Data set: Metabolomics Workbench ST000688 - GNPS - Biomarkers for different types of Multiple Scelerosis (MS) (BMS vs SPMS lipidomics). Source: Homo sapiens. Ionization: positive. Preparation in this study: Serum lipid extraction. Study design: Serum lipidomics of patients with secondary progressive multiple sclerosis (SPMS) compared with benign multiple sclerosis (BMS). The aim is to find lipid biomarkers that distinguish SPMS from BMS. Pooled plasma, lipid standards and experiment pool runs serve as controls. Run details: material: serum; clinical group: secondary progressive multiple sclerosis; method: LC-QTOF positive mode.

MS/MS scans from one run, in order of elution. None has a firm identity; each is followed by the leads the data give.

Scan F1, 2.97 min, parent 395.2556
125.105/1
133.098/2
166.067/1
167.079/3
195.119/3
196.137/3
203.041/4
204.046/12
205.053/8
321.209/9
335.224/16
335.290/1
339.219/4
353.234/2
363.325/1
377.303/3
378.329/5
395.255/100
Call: Ion formula C21H40KO4+; adduct and structure open. Another ion of the same compound would help confirm this.

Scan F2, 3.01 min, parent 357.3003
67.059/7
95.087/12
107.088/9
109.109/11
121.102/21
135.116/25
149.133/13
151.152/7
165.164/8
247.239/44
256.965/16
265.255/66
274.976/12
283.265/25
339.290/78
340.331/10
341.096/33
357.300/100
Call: Ion formula C21H41O4+; adduct and structure open. A better scan would help confirm this.

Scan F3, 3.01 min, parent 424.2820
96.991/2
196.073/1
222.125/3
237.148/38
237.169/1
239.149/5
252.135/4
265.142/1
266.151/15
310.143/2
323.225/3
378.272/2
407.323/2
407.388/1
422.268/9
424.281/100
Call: Formula candidates: C20H43NO6P+ 0.41.

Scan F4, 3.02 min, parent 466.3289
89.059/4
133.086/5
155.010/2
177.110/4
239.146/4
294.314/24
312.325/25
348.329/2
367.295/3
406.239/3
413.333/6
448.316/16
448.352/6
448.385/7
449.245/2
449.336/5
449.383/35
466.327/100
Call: Ion formula C23H49NO6P+; adduct and structure open. Likely class: Glycerophospholipids. A better scan would help confirm this. Estimated probability 0.97.
Peak formulas, by exact mass: 155.010: C3H8O5P+; 294.314: C20H40N+ (loss of C3H9O6P); 312.325: C20H42NO+ (loss of C3H7O5P); 367.295: C19H44O4P+ (loss of C4H5NO2); 448.316: C23H47NO5P+ (loss of H2O); 466.327: precursor

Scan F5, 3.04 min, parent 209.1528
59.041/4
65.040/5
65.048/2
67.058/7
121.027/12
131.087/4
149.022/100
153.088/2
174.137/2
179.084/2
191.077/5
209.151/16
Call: Tentative composition C13H21O2+. Another ion of the same compound would help confirm this. Much of the strong signal is not assigned to this ion.

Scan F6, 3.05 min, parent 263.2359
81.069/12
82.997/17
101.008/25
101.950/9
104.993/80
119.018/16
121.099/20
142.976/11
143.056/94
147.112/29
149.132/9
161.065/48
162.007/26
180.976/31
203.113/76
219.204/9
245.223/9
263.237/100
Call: Ion formula C18H31O+; adduct and structure open. A better scan would help confirm this. Much of the strong signal is not assigned to this ion.

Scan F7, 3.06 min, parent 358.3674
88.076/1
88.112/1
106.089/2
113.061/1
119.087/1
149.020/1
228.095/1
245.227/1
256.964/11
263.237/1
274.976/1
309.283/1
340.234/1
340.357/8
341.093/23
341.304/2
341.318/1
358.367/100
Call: Tentative composition C22H48NO2+.

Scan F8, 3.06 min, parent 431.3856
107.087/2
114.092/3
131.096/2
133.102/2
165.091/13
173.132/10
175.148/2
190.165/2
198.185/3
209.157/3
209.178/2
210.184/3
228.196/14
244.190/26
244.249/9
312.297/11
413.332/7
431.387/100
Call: Formula candidates: C24H51N2O4+ 0.14. Fragments with one fitting formula: 173.132 C13H17+, 133.102 C10H13+, 114.092 C6H12NO+.
